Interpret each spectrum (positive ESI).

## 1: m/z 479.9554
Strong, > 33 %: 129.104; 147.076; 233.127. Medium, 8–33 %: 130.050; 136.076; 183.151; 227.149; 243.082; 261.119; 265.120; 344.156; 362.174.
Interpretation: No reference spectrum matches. No formula scored well. Fragments with one fitting formula: 147.076 C5H11N2O3+, 136.076 C8H10NO+, 130.050 C5H8NO3+. Often a marker: 136.076 (tyrosine immonium); isomers are possible. RT = 3.1 min

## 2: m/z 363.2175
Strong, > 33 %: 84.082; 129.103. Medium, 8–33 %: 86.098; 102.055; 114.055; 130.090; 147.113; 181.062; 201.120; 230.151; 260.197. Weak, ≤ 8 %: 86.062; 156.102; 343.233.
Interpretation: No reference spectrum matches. No formula scored well. Fragments with one fitting formula: 156.102 C8H14NO2+, 147.113 C6H15N2O2+, 129.103 C6H13N2O+, 114.055 C5H8NO2+, 102.055 C4H8NO2+. RT = 2.7 min

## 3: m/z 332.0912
Strong, > 33 %: 114.056 [C5H8NO2+]. Medium, 8–33 %: 84.045 [C4H6NO+]; 88.022 [C3H6NS+]; 130.050 [C5H8NO3+]; 137.059 [C8H9O2+]; 142.049; 142.086 [C7H12NO2+]; 174.022 [C6H8NO3S+]; 177.034 [C5H9N2O3S+]; 191.048 [C6H11N2O3S+]; 203.047; 261.127; 291.083; 292.092.
Interpretation: Likely formula C12H17N3O6S ([M+H]+, ion C12H18N3O6S+). A better scan would help confirm this. RT = 0.7 min

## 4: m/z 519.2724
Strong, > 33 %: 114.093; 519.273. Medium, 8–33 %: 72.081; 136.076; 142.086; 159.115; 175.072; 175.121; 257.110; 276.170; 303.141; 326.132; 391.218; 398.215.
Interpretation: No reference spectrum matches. No formula scored well. Fragments with one fitting formula: 136.076 C8H10NO+, 72.081 C4H10N+. Often a marker: 136.076 (tyrosine immonium); isomers are possible. RT = 2.9 min

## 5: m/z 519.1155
Strong, > 33 %: 304.073; 475.125 [C19H24N4NaO7S+]. Medium, 8–33 %: 194.042 [C7H9NNaO4+]; 201.062 [C6H9N4O4+]; 212.051; 237.087 [C11H13N2O4+]; 297.053; 305.073; 315.061; 338.095 [C16H17N3NaO2S+]; 340.128 [C16H19N3NaO4+]; 387.108; 476.126; 477.125.
Interpretation: Likely formula C20H24N4O9S ([M+Na]+, ion C20H24N4NaO9S+). Likely class: Carboxylic acids and derivatives. This ion alone may not settle the call. RT = 2.9 min

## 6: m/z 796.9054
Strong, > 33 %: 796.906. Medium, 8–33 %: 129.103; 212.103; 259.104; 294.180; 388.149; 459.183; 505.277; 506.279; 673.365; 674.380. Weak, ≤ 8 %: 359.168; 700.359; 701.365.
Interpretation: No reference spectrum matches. No formula scored well. Fragments with one fitting formula: 129.103 C6H13N2O+. RT = 3.2 min

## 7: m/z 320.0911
Strong, > 33 %: 114.055 [C5H8NO2+]; 142.050 [C6H8NO3+]; 176.038 [C6H10NO3S+]. Medium, 8–33 %: 76.023 [C2H6NS+]; 84.045 [C4H6NO+]; 88.023 [C3H6NS+]; 116.016 [C4H6NOS+]; 130.050 [C5H8NO3+]; 136.076 [C8H10NO+]; 137.046; 144.011 [C5H6NO2S+]; 162.021; 179.049 [C5H11N2O3S+]; 191.049 [C6H11N2O3S+].
Interpretation: Ion formula probably C11H18N3O6S+. RT = 0.3 min.
Candidates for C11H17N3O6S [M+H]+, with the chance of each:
- NC(CSCN1C(=O)CCC1C(=O)O)C(=O)NCC(=O)O (0.15)
- other (0.85)

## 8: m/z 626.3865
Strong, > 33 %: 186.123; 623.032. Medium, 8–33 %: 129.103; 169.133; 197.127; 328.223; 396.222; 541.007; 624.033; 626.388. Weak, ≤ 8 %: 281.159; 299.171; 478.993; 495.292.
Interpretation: Likely formula C29H51N7O8 ([M+H]+, ion C29H52N7O8+). RT = 3.0 min

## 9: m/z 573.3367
Strong, > 33 %: 573.336 [C24H45N8O8+ precursor]. Medium, 8–33 %: 211.118 [C8H19O6+]; 341.193. Weak, ≤ 8 %: 112.088; 115.088 [C5H11N2O+]; 129.101; 185.093 [C8H13N2O3+]; 186.123 [C8H16N3O2+]; 225.169 [C9H19N7+•]; 233.151; 313.199 [C13H25N6O3+]; 324.170; 372.220 [C11H30N7O7+]; 555.320.
Interpretation: Likely formula C24H44N8O8 ([M+H]+, ion C24H45N8O8+). RT = 2.8 min

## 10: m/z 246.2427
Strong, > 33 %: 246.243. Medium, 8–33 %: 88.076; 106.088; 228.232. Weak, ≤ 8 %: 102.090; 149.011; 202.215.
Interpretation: Composition C14H32NO2+; not identified further. A better scan would help confirm this. RT = 4.5 min

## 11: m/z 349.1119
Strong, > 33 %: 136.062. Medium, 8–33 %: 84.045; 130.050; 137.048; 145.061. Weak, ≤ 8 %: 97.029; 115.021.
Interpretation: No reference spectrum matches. No formula scored well. Fragments with one fitting formula: 145.061 C5H9N2O3+, 136.062 C5H6N5+, 130.050 C5H8NO3+, 84.045 C4H6NO+. Often a marker: 136.062 (protonated adenine); isomers are possible. RT = 0.5 min

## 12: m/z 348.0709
Strong, > 33 %: 136.061. Medium, 8–33 %: 130.050 [C5H8NO3+]; 137.046 [C5H5N4O+]; 145.061 [C5H9N2O3+]. Weak, ≤ 8 %: 84.046; 97.029 [C5H5O2+]; 137.062.
Interpretation: Likely adenosine 5'-monophosphate, Nc1ncnc2c1ncn2C1OC(COP(=O)(O)O)C(O)C1O or a close isomer (C10H14N5O7P, [M+H]+). RT = 0.4 min.
Candidates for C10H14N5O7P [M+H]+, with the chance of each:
- adenosine 5'-monophosphate, Nc1ncnc2c1ncn2C1OC(COP(=O)(O)O)C(O)C1O (0.44)
- 7-(5-O-phosphono-ribofuranosyl)-7H-purin-2-amine, N=c1nc2ncn(C3OC(COP(=O)(O)O)C(O)C3O)c2c[nH]1 (0.12)
- 3'-AMP, Nc1ncnc2c1ncn2C1OC(CO)C(OP(=O)(O)O)C1O (0.09)
- 2'-Adenylic acid, Nc1ncnc2c1ncn2C1OC(CO)C(O)C1OP(=O)(O)O (0.09)
- Nc1ncnc2c1ncn2C1(O)OCC(OCP(=O)(O)O)C1O (0.04)
- other (0.22)

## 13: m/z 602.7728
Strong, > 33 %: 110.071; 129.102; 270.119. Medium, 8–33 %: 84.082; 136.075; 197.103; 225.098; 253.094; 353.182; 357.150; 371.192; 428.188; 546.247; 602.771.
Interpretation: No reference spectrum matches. No formula scored well. Fragments with one fitting formula: 129.102 C6H13N2O+, 110.071 C5H8N3+. Often a marker: 110.071 (histidine immonium); isomers are possible. RT = 2.9 min

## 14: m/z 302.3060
Strong, > 33 %: 302.305 [C18H40NO2+ precursor]. Medium, 8–33 %: 284.296 [C18H38NO+]. Weak, ≤ 8 %: 88.076 [C4H10NO+]; 106.087 [C4H12NO2+]; 215.931; 258.274.
Interpretation: Likely formula C18H39NO2 ([M+H]+, ion C18H40NO2+). RT = 5.9 min.
Candidates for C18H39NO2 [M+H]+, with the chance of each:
- 2,2'-(Tetradecylimino)diethanol, CCCCCCCCCCCCCCN(CCO)CCO (0.35)
- other (0.65)

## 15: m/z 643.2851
Strong, > 33 %: 283.019 [C6H13NaO9P+]; 463.222 [C23H37NaO6P+]; 643.285 [C29H49NaO12P+ precursor]. Medium, 8–33 %: 176.992 [C3H7NaO5P+]; 265.008; 337.273 [C21H37O3+]; 361.274 [C23H37O3+]; 401.268; 464.227; 481.234 [C23H39NaO7P+]. Weak, ≤ 8 %: 203.053 [C6H12NaO6+]; 338.278; 482.236; 556.299.
Interpretation: A weak lead: LPI 20:4, C29H49O12P, [M+Na]+. RT = 6.1 min

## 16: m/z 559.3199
Strong, > 33 %: 211.119 [C9H15N4O2+]; 559.320 [C23H43N8O8+ precursor]. Medium, 8–33 %: 185.094; 341.192 [C13H29N2O8+]. Weak, ≤ 8 %: 114.054 [C5H8NO2+]; 115.087 [C5H11N2O+]; 212.119 [C13H14N3+]; 342.195; 358.212 [C17H30N2O6+•]; 359.205 [C14H27N6O5+]; 426.283 [C19H36N7O4+]; 454.277 [C20H36N7O5+]; 472.287 [C20H38N7O6+]; 541.311 [C23H41N8O7+].
Interpretation: Likely formula C23H42N8O8 ([M+H]+, ion C23H43N8O8+). RT = 2.3 min

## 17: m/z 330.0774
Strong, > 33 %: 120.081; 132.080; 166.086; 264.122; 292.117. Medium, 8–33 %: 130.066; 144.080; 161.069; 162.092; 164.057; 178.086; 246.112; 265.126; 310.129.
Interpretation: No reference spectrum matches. No formula scored well. Fragments with one fitting formula: 132.080 C9H10N+, 130.066 C9H8N+, 120.081 C8H10N+. Often a marker: 120.081 (phenylalanine immonium); isomers are possible. RT = 0.5 min

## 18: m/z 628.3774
Strong, > 33 %: 628.378 [C27H50N9O8+ precursor]. Medium, 8–33 %: 171.076 [C7H11N2O3+]; 175.120 [C6H15N4O2+]; 242.114 [C10H16N3O4+]; 355.199. Weak, ≤ 8 %: 114.057; 185.127; 185.165 [C10H21N2O+]; 214.119 [C9H16N3O3+]; 243.116; 244.099; 257.161 [C11H21N4O3+]; 274.188 [C11H24N5O3+]; 625.043.
Interpretation: Likely formula C27H49N9O8 ([M+H]+, ion C27H50N9O8+). RT = 3.0 min

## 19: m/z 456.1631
Strong, > 33 %: 136.062 [C5H6N5+]; 412.173 [C19H22N7O4+]; 456.163 [C20H22N7O6+ precursor]. Medium, 8–33 %: 410.158 [C19H20N7O4+]; 413.176. Weak, ≤ 8 %: 145.029 [C9H5O2+]; 326.134 [C12H18N6O5+•]; 327.118; 411.154.
Interpretation: Likely formula C20H21N7O6 ([M+H]+, ion C20H22N7O6+). Likely class: Carboxylic acids and derivatives. RT = 1.2 min

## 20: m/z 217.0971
Strong, > 33 %: 130.065 [C9H8N+]; 144.081 [C10H10N+]; 145.076 [C9H9N2+]; 158.084 [C10H10N2+•]; 173.107 [C11H13N2+]; 184.062 [C11H8N2O+•]. Medium, 8–33 %: 146.097 [C10H12N+]; 154.065 [C11H8N+]; 155.061 [C10H7N2+]; 156.068 [C10H8N2+•]; 157.076 [C10H9N2+]; 159.087; 171.092 [C11H11N2+]; 199.086 [C12H11N2O+].
Interpretation: Likely formula C12H12N2O2 ([M+H]+, ion C12H13N2O2+). RT = 2.6 min

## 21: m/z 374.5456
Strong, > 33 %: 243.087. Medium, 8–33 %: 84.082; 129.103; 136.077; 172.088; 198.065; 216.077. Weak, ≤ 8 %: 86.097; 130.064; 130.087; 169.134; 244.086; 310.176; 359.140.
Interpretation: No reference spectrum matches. No formula scored well. Fragments with one fitting formula: 172.088 C10H10N3+, 129.103 C6H13N2O+. RT = 2.8 min

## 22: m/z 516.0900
Strong, > 33 %: 136.062 [C5H6N5+]. Medium, 8–33 %: 429.024; 447.036 [C13H15N5O9P2+•]. Weak, ≤ 8 %: 97.029 [C5H5O2+]; 137.066; 312.051; 344.026; 397.052 [C7H19N4O11P2+]; 411.008; 415.057; 448.038; 502.084.
Interpretation: Tentatively CC(O)C(O)COP(=O)(O)OP(=O)(O)OCC1OC(n2cnc3c(N)ncnc32)C(O)C1O (C14H23N5O12P2, [M+H]+). RT = 0.7 min.
Candidates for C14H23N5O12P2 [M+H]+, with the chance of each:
- CC(O)C(O)COP(=O)(O)OP(=O)(O)OCC1OC(n2cnc3c(N)ncnc32)C(O)C1O (0.50)
- other (0.50)

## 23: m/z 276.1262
Strong, > 33 %: 135.080 [C9H11O+]; 163.076 [C10H11O2+]. Medium, 8–33 %: 79.055 [C6H7+]; 91.055 [C7H7+]; 93.071 [C7H9+]; 107.050; 107.087; 117.069 [C9H9+]; 121.064 [C8H9O+]; 136.083; 145.066; 153.092 [C9H13O2+]; 181.086 [C10H13O3+]. Weak, ≤ 8 %: 164.079.
Interpretation: Ion formula probably C12H22NO4S+. RT = 2.8 min

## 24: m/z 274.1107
Strong, > 33 %: 105.070 [C8H9+]; 133.066 [C9H9O+]. Medium, 8–33 %: 91.055 [C7H7+]; 106.073; 109.065 [C7H9O+]; 119.045; 137.060 [C8H9O2+]; 151.074. Weak, ≤ 8 %: 81.071 [C6H9+]; 93.071; 95.085 [C7H11+]; 161.060 [C10H9O2+].
Interpretation: Ion formula probably C12H20NO4S+. A better scan would help confirm this. RT = 2.6 min

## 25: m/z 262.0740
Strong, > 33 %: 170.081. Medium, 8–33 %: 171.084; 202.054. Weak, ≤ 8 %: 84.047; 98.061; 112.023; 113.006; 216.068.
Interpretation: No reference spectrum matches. Candidate ion formulas, none certain: C10H16NO5S+ 0.64. Top candidate: [M+H]+ of C10H15NO5S. Assuming C10H16NO5S+: fragments: 202.054 C8H12NO3S+, 170.081 C8H12NO3+, 113.006 C5H5OS+, 112.023 C5H6NS+, 98.061 C5H8NO+. Losses from the precursor: C2H4O2 to 202.054. RT = 3.4 min

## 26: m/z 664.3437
Strong, > 33 %: 188.092 [C8H14NO4+]; 361.273 [C23H37O3+]; 580.304 [C30H47NO8P+]. Medium, 8–33 %: 122.060 [C7H8NO+]; 140.070 [C7H10NO2+]; 152.071 [C8H10NO2+]; 206.102 [C8H16NO5+]; 220.039; 294.072; 362.278; 562.293 [C30H45NO7P+]; 581.308; 610.313 [C31H49NO9P+]; 628.323.
Interpretation: Likely formula C31H54NO12P ([M+H]+, ion C31H55NO12P+). RT = 6.1 min.
Candidates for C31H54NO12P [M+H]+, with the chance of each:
- CCCCCC=CCC=CCC=CCC=CCCCC(=O)OC(CO)COP(=O)(O)OCCNCC1(O)OCC(O)C(O)C1O (in silico) (0.13)
- CCCCCC=CCC=CCC=CCC=CCCCC(=O)OCC(O)COP(=O)(O)OCCNCC1(O)OCC(O)C(O)C1O (in silico) (0.06)
- other (0.81)

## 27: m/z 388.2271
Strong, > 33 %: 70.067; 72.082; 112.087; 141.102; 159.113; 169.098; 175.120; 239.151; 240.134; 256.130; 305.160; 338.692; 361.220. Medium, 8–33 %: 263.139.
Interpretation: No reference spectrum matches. No formula scored well. Fragments with one fitting formula: 169.098 C8H13N2O2+, 159.113 C7H15N2O2+, 141.102 C7H13N2O+, 112.087 C5H10N3+. RT = 3.0 min

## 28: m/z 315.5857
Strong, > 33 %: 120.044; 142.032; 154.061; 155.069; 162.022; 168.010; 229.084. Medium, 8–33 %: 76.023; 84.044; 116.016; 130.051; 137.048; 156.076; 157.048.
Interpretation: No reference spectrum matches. No formula scored well. Fragments with one fitting formula: 84.044 C4H6NO+. Often a marker: 84.044 (glutamate or glutamine fragment); isomers are possible. RT = 3.5 min

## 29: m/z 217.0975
Strong, > 33 %: 130.065 [C9H8N+]; 144.080 [C10H10N+]; 145.076 [C9H9N2+]; 158.084 [C10H10N2+•]; 184.063 [C11H8N2O+•]. Medium, 8–33 %: 131.072; 143.074 [C10H9N+•]; 146.096 [C10H12N+]; 154.064; 155.062 [C10H7N2+]; 156.068 [C10H8N2+•]; 157.074; 171.091; 173.108 [C11H13N2+].
Interpretation: Likely formula C12H12N2O2 ([M+H]+, ion C12H13N2O2+). RT = 1.1 min

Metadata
Source: Mus musculus
Acquired on: impact
Method: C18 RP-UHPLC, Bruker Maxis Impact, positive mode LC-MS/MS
Keywords: GNPS, Metabolomics, mus musculus
MassIVE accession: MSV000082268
